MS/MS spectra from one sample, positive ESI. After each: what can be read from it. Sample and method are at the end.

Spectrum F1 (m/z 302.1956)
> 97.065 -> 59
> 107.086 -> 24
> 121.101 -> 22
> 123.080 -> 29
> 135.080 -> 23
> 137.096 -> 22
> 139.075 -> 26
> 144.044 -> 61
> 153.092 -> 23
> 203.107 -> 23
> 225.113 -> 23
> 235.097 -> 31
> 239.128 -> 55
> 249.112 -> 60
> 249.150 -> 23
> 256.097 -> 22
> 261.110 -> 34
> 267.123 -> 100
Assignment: Ion formula probably C15H28NO5+. This scan alone may not settle the call. Estimated probability 0.88. RT = 5.1 min.
Fragment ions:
  97.065 C6H9O+
  107.086 C8H11+
  121.101 C9H13+
  123.080 C8H11O+
  135.080 C9H11O+
  137.096 C9H13O+
  139.075 C8H11O2+
  144.044 C9H6NO+
  153.092 C9H13O2+
  203.107 C13H15O2+
  225.113 C12H17O4+
  239.128 C13H19O4+

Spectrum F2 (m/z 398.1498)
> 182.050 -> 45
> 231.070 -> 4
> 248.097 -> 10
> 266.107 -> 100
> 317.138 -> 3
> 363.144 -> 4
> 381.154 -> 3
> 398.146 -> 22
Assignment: [M+H]+ of C16H23N5O5S; a weak lead is 2-Methylthioribosyl-trans-zeatin, CSc1nc(NCC=C(C)CO)c2ncn(C3OC(CO)C(O)C3O)c2n1 or something close to it. Estimated probability 0.51. RT = 5.1 min.
Ranked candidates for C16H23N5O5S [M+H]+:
  2-Methylthioribosyl-trans-zeatin, CSc1nc(NCC=C(C)CO)c2ncn(C3OC(CO)C(O)C3O)c2n1, p=0.27
  none of these, p=0.73
Fragment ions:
  182.050 C6H8N5S+
  231.070 C11H11N4S+
  248.097 C11H14N5S+
  266.107 C11H16N5OS+
  398.146 C16H24N5O5S+ (precursor)

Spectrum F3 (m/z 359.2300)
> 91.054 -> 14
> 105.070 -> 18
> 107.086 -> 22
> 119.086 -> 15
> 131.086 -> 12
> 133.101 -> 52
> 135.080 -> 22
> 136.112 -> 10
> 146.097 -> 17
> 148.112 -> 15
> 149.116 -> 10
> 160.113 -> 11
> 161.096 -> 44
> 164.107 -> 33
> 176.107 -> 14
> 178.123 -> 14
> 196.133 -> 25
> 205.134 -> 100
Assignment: Low-mass fragments fit 164.107 C10H14NO+, 160.113 C11H14N+, 148.112 C10H14N+, 146.097 C10H12N+, 136.112 C9H14N+, 135.080 C9H11O+, 133.101 C10H13+, 131.086 C10H11+, 119.086 C9H11+, 107.086 C8H11+, 105.070 C8H9+, 91.054 C7H7+. No formula scored well. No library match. RT = 5.1 min

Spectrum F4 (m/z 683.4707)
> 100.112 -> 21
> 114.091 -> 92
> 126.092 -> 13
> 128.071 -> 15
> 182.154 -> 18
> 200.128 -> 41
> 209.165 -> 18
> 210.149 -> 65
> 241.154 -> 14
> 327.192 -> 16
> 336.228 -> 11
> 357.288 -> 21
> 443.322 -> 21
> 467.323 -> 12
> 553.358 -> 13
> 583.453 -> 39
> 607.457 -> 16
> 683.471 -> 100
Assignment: C34H63N6O8+; most likely C34H62N6O8 as [M+H]+. No structure assigned. Estimated probability 0.77. RT = 5.1 min.
Fragment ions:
  100.112 C6H14N+
  114.091 C6H12NO+
  126.092 C7H12NO+
  128.071 C6H10NO2+
  182.154 C11H20NO+
  200.128 C10H18NO3+
  209.165 C12H21N2O+
  210.149 C12H20NO2+
  241.154 C12H21N2O3+
  336.228 C18H30N3O3+
  443.322 C22H43N4O5+
  467.323 C24H43N4O5+
  553.358 C28H49N4O7+
  583.453 C30H59N6O5+
  683.471 C34H63N6O8+ (precursor)

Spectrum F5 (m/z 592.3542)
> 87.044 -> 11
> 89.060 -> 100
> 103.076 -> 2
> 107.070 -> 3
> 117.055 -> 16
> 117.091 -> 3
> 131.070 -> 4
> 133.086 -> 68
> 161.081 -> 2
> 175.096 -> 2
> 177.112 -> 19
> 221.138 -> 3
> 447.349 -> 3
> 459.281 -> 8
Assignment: C25H54NO14+; most likely C25H50O14 as [M+NH4]+. No structure assigned. Likely class: Carboxylic acids and derivatives. Estimated probability 0.85. RT = 5.1 min.
Ranked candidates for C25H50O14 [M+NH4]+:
  O=C(O)CCOCCOCCOCCOCCOCCOCCOCCOCCOCCOCCOCCO, p=0.13
  O=COCCOCCOCCOCCOCCOCCOCCOCCOCCOCCOCCOCCO (in silico), p=0.12
  COC(=O)COCCOCCOCCOCCOCCOCCOCCOCCOCCOCCOCCO, p=0.09
  none of these, p=0.66
Fragment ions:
  87.044 C4H7O2+
  89.060 C4H9O2+
  117.055 C5H9O3+
  133.086 C6H13O3+
  177.112 C8H17O4+
  459.281 C20H43O11+

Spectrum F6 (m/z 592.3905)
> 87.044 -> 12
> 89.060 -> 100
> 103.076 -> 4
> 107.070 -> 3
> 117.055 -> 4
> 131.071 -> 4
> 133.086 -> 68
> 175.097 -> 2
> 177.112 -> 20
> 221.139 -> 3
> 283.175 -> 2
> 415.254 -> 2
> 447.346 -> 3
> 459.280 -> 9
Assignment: [M+NH4]+ of C26H54O13; a weak lead is OCCOCCOCCOCCOCCOCCCCOCCOCCOCCOCCOCCOCCO or something close to it. Likely class: Organooxygen compounds. Estimated probability 0.50. RT = 5.1 min.
Ranked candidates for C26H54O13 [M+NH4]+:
  CCOCCOCCOCCOCCOCCOCCOCCOCCOCCOCCOCCOCCO, p=0.30
  OCCOCCOCCOCCOCCOCCCCOCCOCCOCCOCCOCCOCCO, p=0.05
  none of these, p=0.65
Fragment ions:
  87.044 C4H7O2+
  89.060 C4H9O2+
  117.055 C5H9O3+
  133.086 C6H13O3+
  177.112 C8H17O4+
  459.280 C20H43O11+

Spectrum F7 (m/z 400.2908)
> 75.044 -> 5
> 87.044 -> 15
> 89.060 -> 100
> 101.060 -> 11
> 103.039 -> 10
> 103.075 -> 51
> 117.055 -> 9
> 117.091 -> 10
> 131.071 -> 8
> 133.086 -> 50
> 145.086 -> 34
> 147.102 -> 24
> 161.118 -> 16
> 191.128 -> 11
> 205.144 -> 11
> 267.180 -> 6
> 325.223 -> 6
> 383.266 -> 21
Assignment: C18H42NO8+; most likely C18H38O8 as [M+NH4]+. No structure assigned. Likely class: Organooxygen compounds. Estimated probability 0.83. RT = 5.2 min.
Fragment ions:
  75.044 C3H7O2+
  87.044 C4H7O2+
  89.060 C4H9O2+
  101.060 C5H9O2+
  103.039 C4H7O3+
  103.075 C5H11O2+
  117.055 C5H9O3+
  117.091 C6H13O2+
  131.071 C6H11O3+
  133.086 C6H13O3+
  145.086 C7H13O3+
  147.102 C7H15O3+
  161.118 C8H17O3+
  191.128 C9H19O4+
  205.144 C10H21O4+
  267.180 C12H27O6+
  325.223 C15H33O7+
  383.266 C18H39O8+

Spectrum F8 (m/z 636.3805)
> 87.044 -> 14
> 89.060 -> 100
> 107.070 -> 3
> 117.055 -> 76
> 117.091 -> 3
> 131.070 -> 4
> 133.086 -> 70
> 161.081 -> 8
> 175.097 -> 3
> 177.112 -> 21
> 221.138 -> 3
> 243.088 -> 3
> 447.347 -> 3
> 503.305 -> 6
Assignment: Likely COC(=O)COCCOCCOCCOCCOCCOCCOCCOCCOCCOCCOCCOCCO (C27H54O15, [M+NH4]+). Likely class: Carboxylic acids and derivatives. Estimated probability 0.72. RT = 5.2 min.
Ranked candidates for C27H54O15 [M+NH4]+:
  COC(=O)COCCOCCOCCOCCOCCOCCOCCOCCOCCOCCOCCOCCO, p=0.72
  O=C(O)CCOCCOCCOCCOCCOCCOCCOCCOCCOCCOCCOCCOCCO, p=0.06
  none of these, p=0.22
Fragment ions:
  87.044 C4H7O2+
  89.060 C4H9O2+ from *CCOCCO
  117.055 C5H9O3+
  131.070 C6H11O3+
  133.086 C6H13O3+ from *CCOCCOCCO
  161.081 C7H13O4+
  177.112 C8H17O4+ from *CCOCCOCCOCCO
  503.305 C22H47O12+

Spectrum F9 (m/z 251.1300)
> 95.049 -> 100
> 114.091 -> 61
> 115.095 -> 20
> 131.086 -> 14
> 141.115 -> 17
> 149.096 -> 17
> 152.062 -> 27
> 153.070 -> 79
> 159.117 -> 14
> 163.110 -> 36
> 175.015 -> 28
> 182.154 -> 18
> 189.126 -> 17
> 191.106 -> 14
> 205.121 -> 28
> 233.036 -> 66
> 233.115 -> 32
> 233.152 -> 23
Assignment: Low-mass fragments fit 159.117 C12H15+, 131.086 C10H11+. No formula scored well. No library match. RT = 5.2 min

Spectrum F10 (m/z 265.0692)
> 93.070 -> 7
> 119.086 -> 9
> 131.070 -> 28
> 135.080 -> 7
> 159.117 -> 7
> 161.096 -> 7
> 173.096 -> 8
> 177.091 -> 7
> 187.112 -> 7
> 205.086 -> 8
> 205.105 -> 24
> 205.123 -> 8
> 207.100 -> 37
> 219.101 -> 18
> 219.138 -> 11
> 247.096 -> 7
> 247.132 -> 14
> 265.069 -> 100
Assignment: The ion is C12H10N4NaO2+. This ion alone may not settle the call. RT = 5.3 min

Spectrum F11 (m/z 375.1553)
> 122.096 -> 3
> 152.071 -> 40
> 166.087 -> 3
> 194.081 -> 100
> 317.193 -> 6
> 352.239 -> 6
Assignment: C19H23N2O6+; most likely C19H22N2O6 as [M+H]+. No structure assigned. Estimated probability 0.81. RT = 5.4 min.
Ranked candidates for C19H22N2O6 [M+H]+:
  Cc1c(C=O)[nH]c(Cc2[nH]c(C=O)c(C)c2CCC(=O)O)c1CCC(=O)O, p=0.46
  Cc1c(Cc2[nH]c(C=O)c(CCC(=O)O)c2C)[nH]c(C=O)c1CCC(=O)O (in silico), p=0.03
  none of these, p=0.51
Fragment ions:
  152.071 C8H10NO2+
  194.081 C10H12NO3+

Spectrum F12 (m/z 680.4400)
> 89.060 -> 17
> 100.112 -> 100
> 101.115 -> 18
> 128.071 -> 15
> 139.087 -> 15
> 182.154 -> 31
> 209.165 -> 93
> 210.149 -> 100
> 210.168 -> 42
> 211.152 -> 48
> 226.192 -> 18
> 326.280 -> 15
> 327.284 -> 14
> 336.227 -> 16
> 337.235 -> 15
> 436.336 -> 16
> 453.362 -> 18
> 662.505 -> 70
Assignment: Low-mass fragments fit 139.087 C7H11N2O+, 128.071 C6H10NO2+, 100.112 C6H14N+, 89.060 C4H9O2+. Often a marker: 89.060 (polyethylene glycol unit); isomers are possible. No formula scored well. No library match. RT = 5.4 min

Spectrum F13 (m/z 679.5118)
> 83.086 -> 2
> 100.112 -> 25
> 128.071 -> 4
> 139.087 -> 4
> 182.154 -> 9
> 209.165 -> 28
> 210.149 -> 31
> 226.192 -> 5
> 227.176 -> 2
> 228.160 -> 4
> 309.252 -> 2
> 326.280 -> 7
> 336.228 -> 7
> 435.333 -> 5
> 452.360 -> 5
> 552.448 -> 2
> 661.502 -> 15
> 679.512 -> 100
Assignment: [M+H]+ of C36H66N6O6; a weak lead is O=C1CCCCC(=O)NCCCCCCNC(=O)CCCCC(=O)NCCCCCCNC(=O)CCCCC(=O)NCCCCCCN1 or something close to it. Likely class: Lactams. Estimated probability 0.51. RT = 5.4 min.
Ranked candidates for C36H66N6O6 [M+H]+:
  O=C1CCCCC(=O)NCCCCCCNC(=O)CCCCC(=O)NCCCCCCNC(=O)CCCCC(=O)NCCCCCCN1, p=0.35
  none of these, p=0.65
Fragment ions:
  83.086 C6H11+
  100.112 C6H14N+
  128.071 C6H10NO2+
  139.087 C7H11N2O+
  182.154 C11H20NO+
  209.165 C12H21N2O+
  210.149 C12H20NO2+
  226.192 C12H24N3O+
  227.176 C12H23N2O2+
  228.160 C12H22NO3+
  326.280 C18H36N3O2+
  336.228 C18H30N3O3+
  435.333 C24H43N4O3+
  452.360 C24H46N5O3+
  552.448 C30H58N5O4+
  661.502 C36H65N6O5+
  679.512 C36H67N6O6+ (precursor)

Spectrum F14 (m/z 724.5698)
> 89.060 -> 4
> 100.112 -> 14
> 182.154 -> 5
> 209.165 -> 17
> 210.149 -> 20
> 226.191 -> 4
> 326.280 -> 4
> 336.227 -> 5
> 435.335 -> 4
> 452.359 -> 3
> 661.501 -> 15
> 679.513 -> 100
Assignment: Losses from the precursor: C2H7N to 679.513. Low-mass fragments fit 100.112 C6H14N+. No formula scored well. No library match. RT = 5.4 min

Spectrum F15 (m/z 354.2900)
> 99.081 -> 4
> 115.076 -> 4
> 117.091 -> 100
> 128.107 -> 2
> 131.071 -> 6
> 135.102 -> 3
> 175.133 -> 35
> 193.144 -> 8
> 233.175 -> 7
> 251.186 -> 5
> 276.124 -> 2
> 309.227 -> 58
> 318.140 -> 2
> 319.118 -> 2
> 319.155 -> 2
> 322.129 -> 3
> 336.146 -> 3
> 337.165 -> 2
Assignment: Low-mass fragments fit 131.071 C6H11O3+, 117.091 C6H13O2+. No formula scored well. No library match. RT = 5.4 min

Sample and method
Species: Pseudo-nitzschia delicatissima
Acquired on: Q-Exactive
Extract: filtered (DOM)
Material: culture dissolved organic matter
Data set: Pseudonitzschia Metabolomes
